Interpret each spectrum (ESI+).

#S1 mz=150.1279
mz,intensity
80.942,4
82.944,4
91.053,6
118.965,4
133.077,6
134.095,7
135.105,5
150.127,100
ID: Best ion formula, uncertain: C10H16N+. Observed at 870 s.

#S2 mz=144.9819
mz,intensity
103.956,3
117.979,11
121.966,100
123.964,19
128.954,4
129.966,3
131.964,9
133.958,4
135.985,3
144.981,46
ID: Likely inorganic or metal-containing ion. (p = 0.80). Observed at 879 s.

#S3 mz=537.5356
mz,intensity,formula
281.298,19,
282.279,100,C18H36NO+
283.283,21,
284.290,2,
299.307,16,C18H39N2O+
300.310,6,
537.537,58,precursor
ID: [M+H]+ of C34H68N2O2; a weak lead is N-[2-(hexadecanoylamino)ethyl]hexadecanamide, CCCCCCCCCCCCCCCC(=O)NCCNC(=O)CCCCCCCCCCCCCCC or something close to it. Likely class: Fatty Acyls. A better scan would help confirm this. (p = 0.67). Observed at 852 s.
Possible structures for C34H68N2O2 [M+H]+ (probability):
  N-[2-(hexadecanoylamino)ethyl]hexadecanamide, CCCCCCCCCCCCCCCC(=O)NCCNC(=O)CCCCCCCCCCCCCCC, p=0.67
  other, p=0.33

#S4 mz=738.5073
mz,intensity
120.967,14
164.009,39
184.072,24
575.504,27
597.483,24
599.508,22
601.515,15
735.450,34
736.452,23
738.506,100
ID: Best ion formula, uncertain: C41H73NO8P+. A better scan would help confirm this. Observed at 874 s.

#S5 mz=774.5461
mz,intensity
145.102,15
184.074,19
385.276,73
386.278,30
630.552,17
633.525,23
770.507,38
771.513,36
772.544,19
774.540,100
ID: The ion is C45H77NO7P+. A better scan would help confirm this. Observed at 820 s.

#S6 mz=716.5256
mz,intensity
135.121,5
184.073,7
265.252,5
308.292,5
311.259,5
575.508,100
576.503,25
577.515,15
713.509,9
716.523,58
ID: The ion is C39H75NO8P+. Observed at 837 s.

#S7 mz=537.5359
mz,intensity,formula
281.297,21,
282.280,100,C18H36NO+
283.283,16,
284.279,3,
299.306,23,C18H39N2O+
300.306,4,
310.316,3,
537.536,69,precursor
ID: [M+H]+ of C34H68N2O2; a weak lead is N-[2-(hexadecanoylamino)ethyl]hexadecanamide, CCCCCCCCCCCCCCCC(=O)NCCNC(=O)CCCCCCCCCCCCCCC or something close to it. (p = 0.51). Observed at 853 s.
Possible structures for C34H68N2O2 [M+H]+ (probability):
  N-[2-(hexadecanoylamino)ethyl]hexadecanamide, CCCCCCCCCCCCCCCC(=O)NCCNC(=O)CCCCCCCCCCCCCCC, p=0.40
  other, p=0.60

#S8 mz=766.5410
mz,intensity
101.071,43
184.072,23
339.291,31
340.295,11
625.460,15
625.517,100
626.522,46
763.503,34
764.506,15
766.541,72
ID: The ion is C43H77NO8P+. Observed at 874 s.

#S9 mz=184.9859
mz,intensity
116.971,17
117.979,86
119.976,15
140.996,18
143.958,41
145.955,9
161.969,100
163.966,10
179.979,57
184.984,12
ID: Likely inorganic or metal-containing ion. (p = 0.80). Observed at 880 s.

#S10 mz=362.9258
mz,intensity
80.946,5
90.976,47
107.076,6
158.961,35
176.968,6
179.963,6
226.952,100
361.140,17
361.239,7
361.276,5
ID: Likely inorganic or metal-containing ion. (p = 0.80). Observed at 875 s.

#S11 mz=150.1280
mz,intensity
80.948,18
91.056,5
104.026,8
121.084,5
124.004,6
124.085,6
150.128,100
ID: Best ion formula, uncertain: C10H16N+. Observed at 832 s.

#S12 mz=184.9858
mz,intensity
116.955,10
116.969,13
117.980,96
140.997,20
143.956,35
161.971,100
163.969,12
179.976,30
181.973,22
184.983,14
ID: Likely inorganic or metal-containing ion. (p = 0.80). Observed at 845 s.

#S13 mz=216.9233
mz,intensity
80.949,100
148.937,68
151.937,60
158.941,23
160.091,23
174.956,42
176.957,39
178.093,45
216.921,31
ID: Likely inorganic or metal-containing ion. (p = 0.65). Observed at 845 s.

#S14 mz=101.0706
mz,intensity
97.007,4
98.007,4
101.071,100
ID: Best ion formula, uncertain: C4H9N2O+. A better scan would help confirm this. Observed at 834 s.

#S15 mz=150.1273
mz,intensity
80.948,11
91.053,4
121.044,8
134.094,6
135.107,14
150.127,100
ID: The ion is C10H16N+. A better scan would help confirm this. Observed at 829 s.

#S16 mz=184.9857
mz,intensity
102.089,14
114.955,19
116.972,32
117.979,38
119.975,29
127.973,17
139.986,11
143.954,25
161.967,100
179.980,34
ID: Likely inorganic or metal-containing ion. (p = 0.80). Observed at 844 s.

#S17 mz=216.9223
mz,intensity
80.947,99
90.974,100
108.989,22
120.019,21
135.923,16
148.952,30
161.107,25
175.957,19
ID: Likely inorganic or metal-containing ion. (p = 0.65). Observed at 861 s.

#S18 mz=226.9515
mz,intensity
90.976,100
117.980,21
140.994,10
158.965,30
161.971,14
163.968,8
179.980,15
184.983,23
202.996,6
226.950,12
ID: Likely inorganic or metal-containing ion. (p = 0.80). Observed at 873 s.

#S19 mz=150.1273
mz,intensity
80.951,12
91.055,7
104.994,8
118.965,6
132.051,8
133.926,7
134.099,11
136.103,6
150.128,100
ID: Best ion formula, uncertain: C10H16N+. Observed at 833 s.

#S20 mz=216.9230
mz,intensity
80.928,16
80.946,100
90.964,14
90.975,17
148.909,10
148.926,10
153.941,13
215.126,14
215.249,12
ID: Likely inorganic or metal-containing ion. (p = 0.65). Observed at 862 s.

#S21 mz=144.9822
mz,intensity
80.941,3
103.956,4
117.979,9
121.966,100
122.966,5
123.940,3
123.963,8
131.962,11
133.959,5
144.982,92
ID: Likely inorganic or metal-containing ion. (p = 0.80). Observed at 847 s.

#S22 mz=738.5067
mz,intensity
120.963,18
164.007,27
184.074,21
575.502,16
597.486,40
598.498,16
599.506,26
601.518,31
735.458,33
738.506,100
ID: Best ion formula, uncertain: C41H73NO8P+. Observed at 876 s.

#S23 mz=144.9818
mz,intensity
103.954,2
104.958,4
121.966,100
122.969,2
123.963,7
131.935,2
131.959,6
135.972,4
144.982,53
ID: Likely inorganic or metal-containing ion. (p = 0.80). Observed at 846 s.

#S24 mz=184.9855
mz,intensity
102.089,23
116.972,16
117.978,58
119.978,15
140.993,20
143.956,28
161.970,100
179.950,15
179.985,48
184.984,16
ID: Likely inorganic or metal-containing ion. (p = 0.80). Observed at 846 s.

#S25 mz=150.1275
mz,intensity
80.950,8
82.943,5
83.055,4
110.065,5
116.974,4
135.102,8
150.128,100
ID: Best ion formula, uncertain: C10H16N+. A better scan would help confirm this. Observed at 868 s.

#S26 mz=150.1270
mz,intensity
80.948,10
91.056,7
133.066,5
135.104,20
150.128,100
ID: Best ion formula, uncertain: C10H16N+. A better scan would help confirm this. Observed at 826 s.

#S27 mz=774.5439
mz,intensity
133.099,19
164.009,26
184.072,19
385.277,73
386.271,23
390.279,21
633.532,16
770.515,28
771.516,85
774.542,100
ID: Best ion formula, uncertain: C45H77NO7P+. Observed at 816 s.

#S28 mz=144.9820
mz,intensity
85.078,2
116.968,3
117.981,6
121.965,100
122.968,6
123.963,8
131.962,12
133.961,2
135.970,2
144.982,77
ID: Likely inorganic or metal-containing ion. (p = 0.80). Observed at 843 s.

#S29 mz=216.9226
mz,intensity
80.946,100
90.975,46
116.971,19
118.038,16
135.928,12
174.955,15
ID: Likely inorganic or metal-containing ion. (p = 0.65). Observed at 853 s.

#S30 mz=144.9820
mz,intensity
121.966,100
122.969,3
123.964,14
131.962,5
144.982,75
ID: Likely inorganic or metal-containing ion. (p = 0.80). Observed at 876 s.

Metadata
MS platform: maXis
This injection: run type: pooled QC
Dataset: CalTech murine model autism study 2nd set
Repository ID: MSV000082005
